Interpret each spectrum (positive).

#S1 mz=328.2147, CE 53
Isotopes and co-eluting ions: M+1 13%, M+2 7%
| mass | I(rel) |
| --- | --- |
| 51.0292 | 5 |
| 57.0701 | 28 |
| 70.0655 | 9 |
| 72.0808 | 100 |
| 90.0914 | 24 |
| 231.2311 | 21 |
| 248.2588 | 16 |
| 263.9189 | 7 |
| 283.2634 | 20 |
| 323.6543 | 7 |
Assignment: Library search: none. Tentative formulas, best first: C16H31N3O2P+ (63% of fragment height). Losses from the precursor: SO3 to 248.2588. Retention time: 0.8 min.

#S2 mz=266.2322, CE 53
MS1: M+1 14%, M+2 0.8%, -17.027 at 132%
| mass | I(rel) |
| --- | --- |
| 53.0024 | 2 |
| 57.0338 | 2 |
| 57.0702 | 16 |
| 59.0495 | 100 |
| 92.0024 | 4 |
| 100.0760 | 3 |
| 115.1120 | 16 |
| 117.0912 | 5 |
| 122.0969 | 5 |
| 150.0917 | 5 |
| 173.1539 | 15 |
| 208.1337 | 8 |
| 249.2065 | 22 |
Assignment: Tentatively Tri(propylene glycol) butyl ether, CCCCOCC(C)OCC(C)OCC(C)O or a related isomer (C13H28O4, [M+NH4]+). Likely class: Organooxygen compounds. Retention time: 0.9 min.
Peak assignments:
  57.0702 = C4H9+
  59.0495 = C3H7O+
  115.1120 = C7H15O+
  117.0912 = C6H13O2+
  173.1539 = C10H21O2+
  249.2065 = C13H29O4+
Candidates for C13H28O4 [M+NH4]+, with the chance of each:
  Tri(propylene glycol) butyl ether, CCCCOCC(C)OCC(C)OCC(C)O (37%)
  3-[3-(3-butoxypropoxy)propoxy]propan-1-ol, CCCCOCCCOCCCOCCCO (14%)
  none of these (49%)

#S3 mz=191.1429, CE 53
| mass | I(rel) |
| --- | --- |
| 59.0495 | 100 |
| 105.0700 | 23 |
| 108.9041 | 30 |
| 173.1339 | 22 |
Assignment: Likely formula C13H18O ([M+H]+, ion C13H19O+). The spectrum may be mixed. Retention time: 1.0 min.
Peak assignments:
  59.0495 = C3H7O+
  105.0700 = C8H9+

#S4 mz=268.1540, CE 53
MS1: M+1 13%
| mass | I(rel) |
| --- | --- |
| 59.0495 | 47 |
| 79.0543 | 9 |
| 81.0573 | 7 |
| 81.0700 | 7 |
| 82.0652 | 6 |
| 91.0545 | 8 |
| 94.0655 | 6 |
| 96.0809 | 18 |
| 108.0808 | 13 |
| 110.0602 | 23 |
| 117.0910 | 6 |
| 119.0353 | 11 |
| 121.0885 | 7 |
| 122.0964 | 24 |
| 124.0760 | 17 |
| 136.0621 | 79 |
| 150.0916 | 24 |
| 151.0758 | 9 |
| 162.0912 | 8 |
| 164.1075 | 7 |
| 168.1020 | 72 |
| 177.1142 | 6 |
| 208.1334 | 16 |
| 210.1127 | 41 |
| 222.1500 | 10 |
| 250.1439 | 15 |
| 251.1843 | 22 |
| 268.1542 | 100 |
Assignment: Composition C14H22NO4+; not identified further. Retention time: 1.0 min.
Peak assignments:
  59.0495 = C3H7O+
  79.0543 = C6H7+
  81.0700 = C6H9+
  82.0652 = C5H8N+
  91.0545 = C7H7+
  94.0655 = C6H8N+
  96.0809 = C6H10N+
  108.0808 = C7H10N+
  110.0602 = C6H8NO+
  117.0910 = C6H13O2+
  122.0964 = C8H12N+
  124.0760 = C7H10NO+
  150.0916 = C9H12NO+
  151.0758 = C9H11O2+
  162.0912 = C10H12NO+
  164.1075 = C10H14NO+
  168.1020 = C9H14NO2+
  208.1334 = C12H18NO2+
  210.1127 = C11H16NO3+
  222.1500 = C13H20NO2+
  250.1439 = C14H20NO3+
  268.1542 = C14H22NO4+ (precursor)

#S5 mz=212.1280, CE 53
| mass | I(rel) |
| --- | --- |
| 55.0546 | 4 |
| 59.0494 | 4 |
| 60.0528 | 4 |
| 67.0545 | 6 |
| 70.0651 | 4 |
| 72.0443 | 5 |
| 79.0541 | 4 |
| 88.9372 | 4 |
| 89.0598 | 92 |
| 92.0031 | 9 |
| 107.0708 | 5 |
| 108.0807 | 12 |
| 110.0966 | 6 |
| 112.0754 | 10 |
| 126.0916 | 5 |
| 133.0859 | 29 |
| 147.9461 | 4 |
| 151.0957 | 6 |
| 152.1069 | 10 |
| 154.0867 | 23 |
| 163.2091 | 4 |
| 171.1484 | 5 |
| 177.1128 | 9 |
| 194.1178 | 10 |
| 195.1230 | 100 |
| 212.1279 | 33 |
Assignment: Composition C11H18NO3+; not identified further. The spectrum may be mixed. Retention time: 1.0 min.
Peak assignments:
  59.0494 = C3H7O+
  67.0545 = C5H7+
  70.0651 = C4H8N+
  72.0443 = C3H6NO+
  107.0708 = C4H11O3+
  108.0807 = C7H10N+
  110.0966 = C7H12N+
  112.0754 = C6H10NO+
  126.0916 = C7H12NO+
  152.1069 = C9H14NO+
  154.0867 = C8H12NO2+
  194.1178 = C11H16NO2+
  212.1279 = C11H18NO3+ (precursor)

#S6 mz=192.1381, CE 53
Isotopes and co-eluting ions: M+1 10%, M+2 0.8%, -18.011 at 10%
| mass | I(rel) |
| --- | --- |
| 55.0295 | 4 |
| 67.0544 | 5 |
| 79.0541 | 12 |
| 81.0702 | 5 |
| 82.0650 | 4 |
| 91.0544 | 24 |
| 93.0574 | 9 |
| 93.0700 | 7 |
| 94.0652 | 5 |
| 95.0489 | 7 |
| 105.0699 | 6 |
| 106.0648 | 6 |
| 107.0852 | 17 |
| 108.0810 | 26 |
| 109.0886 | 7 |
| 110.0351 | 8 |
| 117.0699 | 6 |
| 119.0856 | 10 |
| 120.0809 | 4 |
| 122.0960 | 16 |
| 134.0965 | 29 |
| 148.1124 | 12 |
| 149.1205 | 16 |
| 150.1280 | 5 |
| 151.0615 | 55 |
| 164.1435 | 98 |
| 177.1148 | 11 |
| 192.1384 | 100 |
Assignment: Likely formula C12H17NO ([M+H]+, ion C12H18NO+). Retention time: 1.1 min.
Peak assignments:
  67.0544 = C5H7+
  79.0541 = C6H7+
  81.0702 = C6H9+
  82.0650 = C5H8N+
  91.0544 = C7H7+
  93.0700 = C7H9+
  94.0652 = C6H8N+
  95.0489 = C6H7O+
  105.0699 = C8H9+
  106.0648 = C7H8N+
  107.0852 = C8H11+
  108.0810 = C7H10N+
  117.0699 = C9H9+
  119.0856 = C9H11+
  122.0960 = C8H12N+
  134.0965 = C9H12N+
  148.1124 = C10H14N+
  149.1205 = C10H15N+•
  150.1280 = C10H16N+
  164.1435 = C11H18N+
  192.1384 = C12H18NO+ (precursor)

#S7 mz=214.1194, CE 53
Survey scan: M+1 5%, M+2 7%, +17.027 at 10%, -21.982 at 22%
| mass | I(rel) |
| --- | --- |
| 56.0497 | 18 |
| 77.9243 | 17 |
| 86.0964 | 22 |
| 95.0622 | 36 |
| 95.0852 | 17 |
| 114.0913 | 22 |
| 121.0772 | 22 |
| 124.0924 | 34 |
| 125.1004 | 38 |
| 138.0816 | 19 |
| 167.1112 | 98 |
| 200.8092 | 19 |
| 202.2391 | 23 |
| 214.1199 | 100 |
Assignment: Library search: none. No formula scored well. Retention time: 1.3 min.

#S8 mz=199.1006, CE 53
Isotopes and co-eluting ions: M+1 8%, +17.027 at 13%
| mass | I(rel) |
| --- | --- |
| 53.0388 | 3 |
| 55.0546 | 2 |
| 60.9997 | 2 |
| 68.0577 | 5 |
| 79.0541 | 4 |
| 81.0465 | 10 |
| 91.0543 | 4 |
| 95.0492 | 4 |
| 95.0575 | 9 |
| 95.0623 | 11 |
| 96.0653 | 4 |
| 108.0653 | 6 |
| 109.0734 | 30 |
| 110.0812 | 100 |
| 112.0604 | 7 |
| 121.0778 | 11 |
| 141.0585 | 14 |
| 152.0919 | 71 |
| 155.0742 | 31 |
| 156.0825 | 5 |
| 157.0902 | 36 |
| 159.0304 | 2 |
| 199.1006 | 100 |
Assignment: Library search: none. No formula scored well. Losses from the precursor: C2H2O to 157.0902. Retention time: 1.4 min.

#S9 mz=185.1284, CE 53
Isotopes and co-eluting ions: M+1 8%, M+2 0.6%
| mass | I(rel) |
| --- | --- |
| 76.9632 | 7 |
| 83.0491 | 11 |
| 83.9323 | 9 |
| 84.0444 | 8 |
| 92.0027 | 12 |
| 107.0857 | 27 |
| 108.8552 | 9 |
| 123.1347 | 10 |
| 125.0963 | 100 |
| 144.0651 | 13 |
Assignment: Likely formula C9H16N2O2 ([M+H]+, ion C9H17N2O2+). Retention time: 1.5 min.
Peak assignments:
  83.0491 = C5H7O+
  84.0444 = C4H6NO+
  107.0857 = C8H11+
  125.0963 = C8H13O+
Candidates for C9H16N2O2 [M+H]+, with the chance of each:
  Apronal, C=CCC(C(=O)NC(N)=O)C(C)C (17%)
  none of these (83%)

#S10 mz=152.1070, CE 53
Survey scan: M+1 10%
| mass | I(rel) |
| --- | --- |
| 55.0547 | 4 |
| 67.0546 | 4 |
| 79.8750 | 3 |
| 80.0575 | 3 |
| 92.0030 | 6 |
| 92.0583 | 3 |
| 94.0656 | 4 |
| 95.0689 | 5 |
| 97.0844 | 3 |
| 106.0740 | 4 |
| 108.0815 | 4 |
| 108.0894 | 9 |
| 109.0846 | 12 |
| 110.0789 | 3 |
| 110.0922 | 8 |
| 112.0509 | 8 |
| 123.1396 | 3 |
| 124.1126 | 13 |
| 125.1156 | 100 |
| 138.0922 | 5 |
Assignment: Composition C9H14NO+; not identified further. A better scan would help confirm this. Some main peaks are unassigned, so the spectrum may be mixed. Retention time: 1.6 min.

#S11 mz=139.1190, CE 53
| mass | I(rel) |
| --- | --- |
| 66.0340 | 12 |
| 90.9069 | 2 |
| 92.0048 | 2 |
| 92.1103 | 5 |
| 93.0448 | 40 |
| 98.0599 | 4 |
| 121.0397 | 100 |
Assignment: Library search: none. No formula scored well. The spectrum may be mixed. Retention time: 1.8 min.

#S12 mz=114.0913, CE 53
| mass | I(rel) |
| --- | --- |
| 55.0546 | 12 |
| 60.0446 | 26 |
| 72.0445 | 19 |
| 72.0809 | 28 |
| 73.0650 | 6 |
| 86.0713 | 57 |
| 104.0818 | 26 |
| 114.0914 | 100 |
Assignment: Likely formula C6H11NO ([M+H]+, ion C6H12NO+). The spectrum may be mixed. Retention time: 2.0 min.
Peak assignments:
  55.0546 = C4H7+
  60.0446 = C2H6NO+
  72.0445 = C3H6NO+
  72.0809 = C4H10N+
  73.0650 = C4H9O+
  114.0914 = C6H12NO+ (precursor)

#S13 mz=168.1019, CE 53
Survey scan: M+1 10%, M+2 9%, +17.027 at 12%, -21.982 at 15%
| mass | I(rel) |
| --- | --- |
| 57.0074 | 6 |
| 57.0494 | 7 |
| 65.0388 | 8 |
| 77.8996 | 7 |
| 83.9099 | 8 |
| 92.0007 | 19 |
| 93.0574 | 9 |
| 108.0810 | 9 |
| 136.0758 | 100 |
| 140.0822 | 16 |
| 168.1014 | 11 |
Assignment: Likely formula C9H13NO2 ([M+H]+, ion C9H14NO2+). Retention time: 2.1 min.
Peak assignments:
  65.0388 = C5H5+
  108.0810 = C7H10N+
  136.0758 = C8H10NO+
  168.1014 = C9H14NO2+ (precursor)

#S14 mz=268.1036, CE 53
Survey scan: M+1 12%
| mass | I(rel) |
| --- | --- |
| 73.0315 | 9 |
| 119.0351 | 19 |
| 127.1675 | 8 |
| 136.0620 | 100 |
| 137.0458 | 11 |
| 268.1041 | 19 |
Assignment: [M+H]+ of C10H13N5O4, probably Adenosine, Nc1ncnc2c1ncn2C1OC(CO)C(O)C1O. Likely class: Purine nucleosides. Retention time: 2.1 min.
Peak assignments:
  119.0351 = C5H3N4+
  136.0620 = C5H6N5+ protonated adenine
  137.0458 = C5H5N4O+
  268.1041 = C10H14N5O4+ (precursor)
Candidates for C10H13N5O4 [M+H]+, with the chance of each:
  Adenosine, Nc1ncnc2c1ncn2C1OC(CO)C(O)C1O (84%)
  none of these (16%)

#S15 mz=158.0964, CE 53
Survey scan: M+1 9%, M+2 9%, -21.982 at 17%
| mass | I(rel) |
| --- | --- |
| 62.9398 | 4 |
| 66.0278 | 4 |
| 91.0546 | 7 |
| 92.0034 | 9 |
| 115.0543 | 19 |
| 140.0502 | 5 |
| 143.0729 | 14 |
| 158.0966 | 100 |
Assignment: Likely formula C11H11N ([M+H]+, ion C11H12N+). Retention time: 2.3 min.
Peak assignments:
  91.0546 = C7H7+
  115.0543 = C9H7+
  143.0729 = C10H9N+•
  158.0966 = C11H12N+ (precursor)
Candidates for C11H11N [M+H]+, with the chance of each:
  2,6-Dimethylquinoline, Cc1ccc2nc(C)ccc2c1 (11%)
  2,4-dimethylquinoline, Cc1cc(C)c2ccccc2n1 (8%)
  2,7-dimethylquinoline, Cc1ccc2ccc(C)nc2c1 (6%)
  2,8-dimethylquinoline, Cc1ccc2cccc(C)c2n1 (5%)
  none of these (70%)

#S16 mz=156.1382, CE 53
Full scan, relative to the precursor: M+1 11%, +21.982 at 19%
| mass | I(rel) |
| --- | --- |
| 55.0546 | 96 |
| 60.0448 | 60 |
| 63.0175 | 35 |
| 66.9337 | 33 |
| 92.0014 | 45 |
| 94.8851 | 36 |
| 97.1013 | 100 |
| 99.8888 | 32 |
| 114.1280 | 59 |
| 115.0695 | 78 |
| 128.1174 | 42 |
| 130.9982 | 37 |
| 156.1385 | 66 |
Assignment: Composition C9H18NO+; not identified further. Retention time: 2.4 min.

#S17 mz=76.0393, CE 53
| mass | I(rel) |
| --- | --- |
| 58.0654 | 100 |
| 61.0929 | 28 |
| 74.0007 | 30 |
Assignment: Tentative composition C2H6NO2+. Some main peaks are unassigned, so the spectrum may be mixed. Retention time: 2.4 min.

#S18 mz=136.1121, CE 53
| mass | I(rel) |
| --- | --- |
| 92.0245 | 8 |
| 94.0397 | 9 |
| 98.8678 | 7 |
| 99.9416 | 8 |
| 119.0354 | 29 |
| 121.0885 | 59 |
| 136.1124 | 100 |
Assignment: Composition C9H14N+; not identified further. The spectrum may be mixed. Retention time: 3.6 min.

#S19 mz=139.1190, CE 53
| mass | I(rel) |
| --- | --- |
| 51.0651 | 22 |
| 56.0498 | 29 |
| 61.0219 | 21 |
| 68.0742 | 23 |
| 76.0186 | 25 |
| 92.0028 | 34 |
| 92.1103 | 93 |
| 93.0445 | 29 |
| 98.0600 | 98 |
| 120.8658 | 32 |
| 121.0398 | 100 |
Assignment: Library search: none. No formula scored well. Retention time: 3.7 min.

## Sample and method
MS platform: Thermo Q Exactive Orbitrap
Study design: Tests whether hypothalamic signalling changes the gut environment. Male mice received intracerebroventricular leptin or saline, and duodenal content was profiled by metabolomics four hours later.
Run type: blank
Data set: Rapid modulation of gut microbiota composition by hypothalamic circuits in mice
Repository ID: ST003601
